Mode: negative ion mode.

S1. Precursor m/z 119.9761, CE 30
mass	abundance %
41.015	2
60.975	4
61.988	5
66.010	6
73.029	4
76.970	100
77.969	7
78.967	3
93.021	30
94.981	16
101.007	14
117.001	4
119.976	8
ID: Ion C2H2NO3S-, likely [M-H]- of C2H3NO3S; structure open. The spectrum may be mixed. Elutes at 9.4 min.
Assigned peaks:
- 119.976: C2H2NO3S- precursor
- 76.970: CHO2S- (loss of HNCO)
- 60.975: CHOS- (loss of CHNO2)
Structure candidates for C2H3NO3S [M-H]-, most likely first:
- 1,1-dioxothiazetidin-3-one, O=C1CS(=O)(=O)N1, p=0.18
- N-(oxomethylidene)methanesulfonamide, CS(=O)(=O)N=C=O, p=0.18
- something else, p=0.64

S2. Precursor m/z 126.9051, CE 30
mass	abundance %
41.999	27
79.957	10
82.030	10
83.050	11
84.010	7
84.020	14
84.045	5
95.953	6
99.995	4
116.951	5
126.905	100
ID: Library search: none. Formula: undetermined. The spectrum may be mixed. Elutes at 9.5 min.

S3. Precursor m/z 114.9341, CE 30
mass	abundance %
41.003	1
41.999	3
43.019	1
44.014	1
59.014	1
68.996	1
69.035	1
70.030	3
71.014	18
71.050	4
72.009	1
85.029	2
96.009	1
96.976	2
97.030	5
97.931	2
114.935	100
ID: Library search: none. Formula: undetermined. The spectrum may be mixed. Elutes at 9.5 min.

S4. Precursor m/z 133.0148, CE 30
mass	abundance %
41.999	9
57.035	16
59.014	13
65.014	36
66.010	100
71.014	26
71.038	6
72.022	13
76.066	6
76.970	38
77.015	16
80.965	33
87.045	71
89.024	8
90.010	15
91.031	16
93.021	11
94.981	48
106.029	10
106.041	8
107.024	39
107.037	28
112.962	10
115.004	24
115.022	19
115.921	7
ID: Ion formula C4H5O5-; adduct and structure open. The spectrum may be mixed. Elutes at 9.7 min.

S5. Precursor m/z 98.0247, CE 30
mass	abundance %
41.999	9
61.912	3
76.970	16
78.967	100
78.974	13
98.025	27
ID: Tentative composition C4H4NO2-. Elutes at 9.4 min.

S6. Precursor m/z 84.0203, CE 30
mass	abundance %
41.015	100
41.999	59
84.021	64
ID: Tentative composition C2H2N3O-. Elutes at 9.8 min.
Assigned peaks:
- 84.021: C2H2N3O- precursor
- 41.999: CNO- (loss of CH2N2)

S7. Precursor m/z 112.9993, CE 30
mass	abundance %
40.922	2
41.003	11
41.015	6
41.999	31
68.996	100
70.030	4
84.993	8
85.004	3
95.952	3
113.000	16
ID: Ion C3HN2O3-, likely [M-H]- of C3H2N2O3; structure open. The spectrum may be mixed. Elutes at 9.6 min.

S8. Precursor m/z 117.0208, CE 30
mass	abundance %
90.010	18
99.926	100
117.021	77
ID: Likely inorganic or metal-containing ion. The spectrum may be mixed. Elutes at 9.5 min.

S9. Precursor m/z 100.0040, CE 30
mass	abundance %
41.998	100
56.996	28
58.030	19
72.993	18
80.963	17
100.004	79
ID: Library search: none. Formula: undetermined. Losses from the precursor: HCN to 72.993. By mass alone: 72.993 C2HO3-. Elutes at 9.7 min.

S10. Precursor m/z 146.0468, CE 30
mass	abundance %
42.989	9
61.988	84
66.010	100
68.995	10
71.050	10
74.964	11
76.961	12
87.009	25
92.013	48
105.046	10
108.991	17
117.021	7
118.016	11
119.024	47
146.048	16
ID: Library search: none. Formula: undetermined. By mass alone: 87.009 C3H3O3-, 71.050 C4H7O-. The spectrum may be mixed. Elutes at 9.4 min.

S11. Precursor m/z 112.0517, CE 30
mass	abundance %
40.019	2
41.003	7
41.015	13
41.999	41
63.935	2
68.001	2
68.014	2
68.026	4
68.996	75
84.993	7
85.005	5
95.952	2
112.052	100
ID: Ion C4H6N3O-, likely [M-H]- of C4H7N3O; structure open. The spectrum may be mixed. Elutes at 9.3 min.

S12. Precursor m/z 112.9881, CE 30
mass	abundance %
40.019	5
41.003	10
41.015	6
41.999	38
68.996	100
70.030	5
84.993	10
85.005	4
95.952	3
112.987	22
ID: Ion C4HO4-, likely [M-H]- of C4H2O4; structure open. The spectrum may be mixed. Elutes at 9.7 min.

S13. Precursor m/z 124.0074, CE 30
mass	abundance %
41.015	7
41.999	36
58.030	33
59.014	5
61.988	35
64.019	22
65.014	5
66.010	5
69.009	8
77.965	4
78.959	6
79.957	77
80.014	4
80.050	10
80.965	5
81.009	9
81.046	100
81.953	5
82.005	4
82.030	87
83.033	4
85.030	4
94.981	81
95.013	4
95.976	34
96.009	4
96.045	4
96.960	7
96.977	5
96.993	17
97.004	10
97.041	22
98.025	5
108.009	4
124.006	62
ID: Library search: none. Formula: undetermined. Losses from the precursor: C2H4 to 95.976. By mass alone: 58.030 C2H4NO-. The spectrum may be mixed. Elutes at 9.7 min.

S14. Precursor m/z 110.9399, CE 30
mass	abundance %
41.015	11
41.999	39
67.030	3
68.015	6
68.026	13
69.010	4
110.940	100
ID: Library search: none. Formula: undetermined. The spectrum may be mixed. Elutes at 9.6 min.

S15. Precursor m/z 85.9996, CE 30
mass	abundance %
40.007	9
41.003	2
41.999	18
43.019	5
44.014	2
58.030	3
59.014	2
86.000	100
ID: Ion formula CN3O2-; adduct and structure open. Elutes at 9.5 min.

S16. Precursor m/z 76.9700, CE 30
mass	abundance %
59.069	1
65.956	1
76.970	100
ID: Tentative composition CHO2S-. Another ion of the same compound would help confirm this. Elutes at 9.7 min.

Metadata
Instrument: Thermo Orbitrap Exploris 120
Preparation in this study: Cells scraped in cold 80% methanol, sonicated, dried under nitrogen, reconstituted; HILIC (BEH Amide) negative-mode Orbitrap Exploris 120, m/z 70-1050, MS2 HCD; pooled QC injected every 10 runs.
Run type: pooled QC
This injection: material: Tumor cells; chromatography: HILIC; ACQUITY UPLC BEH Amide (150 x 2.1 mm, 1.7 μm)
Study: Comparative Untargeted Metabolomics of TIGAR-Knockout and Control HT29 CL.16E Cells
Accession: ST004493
